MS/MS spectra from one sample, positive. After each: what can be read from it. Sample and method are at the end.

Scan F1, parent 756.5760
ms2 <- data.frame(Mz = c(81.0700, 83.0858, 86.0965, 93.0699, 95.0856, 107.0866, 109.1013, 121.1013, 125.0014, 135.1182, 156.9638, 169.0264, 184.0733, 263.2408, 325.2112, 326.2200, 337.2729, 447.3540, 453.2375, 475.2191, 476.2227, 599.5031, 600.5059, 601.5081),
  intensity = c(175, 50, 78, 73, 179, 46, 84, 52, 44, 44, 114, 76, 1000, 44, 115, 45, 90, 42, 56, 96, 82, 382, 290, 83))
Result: By mass alone: 121.1013 C9H13+, 109.1013 C8H13+, 95.0856 C7H11+, 93.0699 C7H9+, 86.0965 C5H12N+, 81.0700 C6H9+. It comes off at 6.9 min.

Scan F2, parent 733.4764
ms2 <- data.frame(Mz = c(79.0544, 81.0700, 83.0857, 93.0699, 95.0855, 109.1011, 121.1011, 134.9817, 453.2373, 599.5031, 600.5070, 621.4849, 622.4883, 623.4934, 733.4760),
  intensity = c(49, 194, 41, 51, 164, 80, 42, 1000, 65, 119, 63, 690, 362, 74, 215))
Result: [M+Na]+ of C40H71O8P; a weak lead is CCCCCC=CCC=CCCCCCCCC(=O)OCC(COP(=O)(O)OC)OC(=O)CCCCCCCC=CCC=CCCCCC or something close to it. This scan alone may not settle the call. Confidence 0.57. It comes off at 6.9 min.
Candidates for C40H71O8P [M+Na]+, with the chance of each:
CCCCCC=CCC=CCCCCCCCC(=O)OCC(COP(=O)(O)OC)OC(=O)CCCCCCCC=CCC=CCCCCC (0.57)
CCC=CCC=CCC=CCCCCCCCCCC(=O)OC(COC(=O)CCCCCCCC=CCCCCCC)COP(=O)(O)OC (0.03)
something else (0.40)
Annotated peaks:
79.0544 = C6H7+
81.0700 = C6H9+
83.0857 = C6H11+
93.0699 = C7H9+
95.0855 = C7H11+
109.1011 = C8H13+
121.1011 = C9H13+
134.9817 = CH5NaO4P+
453.2373 = C22H39NaO6P+
733.4760 = precursor

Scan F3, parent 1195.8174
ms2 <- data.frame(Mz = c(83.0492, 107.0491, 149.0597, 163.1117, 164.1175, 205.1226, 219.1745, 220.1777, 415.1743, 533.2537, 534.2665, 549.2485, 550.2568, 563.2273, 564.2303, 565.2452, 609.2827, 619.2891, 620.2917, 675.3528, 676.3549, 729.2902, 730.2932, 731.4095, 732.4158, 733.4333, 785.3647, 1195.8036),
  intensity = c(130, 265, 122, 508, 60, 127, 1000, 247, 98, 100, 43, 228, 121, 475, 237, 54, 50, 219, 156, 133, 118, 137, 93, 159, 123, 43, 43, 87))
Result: [M+NH4]+ of C73H108O12; best candidate, uncertain: Antioxidant 1010, CC(C)(C)c1cc(CCC(=O)OCC(COC(=O)CCc2cc(C(C)(C)C)c(O)c(C(C)(C)C)c2)(COC(=O)CCc2cc(C(C)(C)C)c(O)c(C(C)(C)C)c2)COC(=O)CCc2cc(C(C)(C)C)c(O)c(C(C)(C)C)c2)cc(C(C)(C)C)c1O. Class: Carboxylic acids and derivatives. What was isolated is the M+1 isotope of that ion. Confidence 0.63. It comes off at 6.9 min.

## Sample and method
Organism: Zea mays
MS platform: Q-Exactive
Preparation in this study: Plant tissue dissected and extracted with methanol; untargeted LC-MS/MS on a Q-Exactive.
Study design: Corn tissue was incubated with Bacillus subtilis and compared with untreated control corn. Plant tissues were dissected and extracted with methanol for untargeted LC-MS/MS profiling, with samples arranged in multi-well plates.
Material: corn plant tissue
Treatment: untreated control
Extract: methanol
Dataset: Corn-Bacillus Interaction V
Repository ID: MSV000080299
